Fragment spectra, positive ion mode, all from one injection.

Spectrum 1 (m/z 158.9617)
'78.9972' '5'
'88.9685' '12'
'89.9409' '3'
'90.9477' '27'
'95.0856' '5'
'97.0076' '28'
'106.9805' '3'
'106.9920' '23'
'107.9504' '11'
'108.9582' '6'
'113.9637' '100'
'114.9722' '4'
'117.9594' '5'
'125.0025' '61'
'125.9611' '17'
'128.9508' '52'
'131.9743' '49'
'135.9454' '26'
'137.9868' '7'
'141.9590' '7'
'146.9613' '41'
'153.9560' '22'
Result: Likely inorganic or metal-containing ion. Estimated probability 0.80. Observed at 93 s.

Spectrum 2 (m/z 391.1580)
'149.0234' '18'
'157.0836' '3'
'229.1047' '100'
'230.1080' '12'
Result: Best ion formula, uncertain: C15H28NaO10+. Estimated probability 0.57. Observed at 93 s.
Peaks: m/z 149.0234 C8H5O3+; m/z 229.1047 C9H18NaO5+

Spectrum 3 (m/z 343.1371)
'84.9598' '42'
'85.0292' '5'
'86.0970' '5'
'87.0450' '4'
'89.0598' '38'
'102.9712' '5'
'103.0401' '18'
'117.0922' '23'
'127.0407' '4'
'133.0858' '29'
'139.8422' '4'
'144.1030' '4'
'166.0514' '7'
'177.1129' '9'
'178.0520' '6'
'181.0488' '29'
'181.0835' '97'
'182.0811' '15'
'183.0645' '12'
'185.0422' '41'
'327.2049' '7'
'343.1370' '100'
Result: Best ion formula, uncertain: C16H23O8+. Another ion of the same compound would help confirm this. Observed at 95 s.

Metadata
Organism or sample type: Zea mays
Mass spectrometer: Q-Exactive
Preparation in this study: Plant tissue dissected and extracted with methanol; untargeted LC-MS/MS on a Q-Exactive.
Extract: methanol
Treatment: untreated control
Material: corn plant tissue
Title: Corn-Bacillus Interaction V
Keywords: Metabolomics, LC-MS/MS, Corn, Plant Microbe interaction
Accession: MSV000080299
